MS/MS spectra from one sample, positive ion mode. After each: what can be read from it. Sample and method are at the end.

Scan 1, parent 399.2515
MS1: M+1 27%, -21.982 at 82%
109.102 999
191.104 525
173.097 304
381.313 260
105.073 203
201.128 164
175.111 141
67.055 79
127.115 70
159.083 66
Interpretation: Best ion formula, uncertain: C23H36NaO4+. This ion alone may not settle the call. tR 34 s.
Annotated peaks: 67.055 C5H7+; 109.102 C8H13+; 159.083 C11H11O+; 173.097 C12H13O+; 175.111 C10H16NaO+; 191.104 C10H16NaO2+

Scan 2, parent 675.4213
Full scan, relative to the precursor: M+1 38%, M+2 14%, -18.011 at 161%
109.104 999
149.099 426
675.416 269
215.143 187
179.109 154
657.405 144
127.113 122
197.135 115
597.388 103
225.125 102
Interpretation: C42H59O7+; most likely C42H58O7 as [M+H]+. No structure assigned. Some main peaks are unassigned, so the spectrum may be mixed. tR 34 s.

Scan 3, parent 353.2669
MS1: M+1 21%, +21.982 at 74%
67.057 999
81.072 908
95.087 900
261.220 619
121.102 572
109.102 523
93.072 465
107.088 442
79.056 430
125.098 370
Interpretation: Ion formula C21H37O4+; adduct and structure open. Likely class: Fatty Acyls. tR 34 s.
Annotated peaks: 79.056 C6H7+; 81.072 C6H9+; 93.072 C7H9+; 95.087 C7H11+; 107.088 C8H11+; 109.102 C8H13+; 121.102 C9H13+; 125.098 C8H13O+

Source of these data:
Species: Haliotis discus hannai
Mass spectrometer: ABI Sciex 5600 TripleTOF
Acclimation: 30 °C for 62 days
Method: positive ion mode, HILIC
Material: hepatopancreas
Treatment: 31 °C acute heat for 3 hours
Sample metadata: chromatography: HILIC; Acquity UPLC BEH Amide (100 x 2.1mm, 1.7µm); heat exposure: group H exposure to 31°C for 3hours
Study: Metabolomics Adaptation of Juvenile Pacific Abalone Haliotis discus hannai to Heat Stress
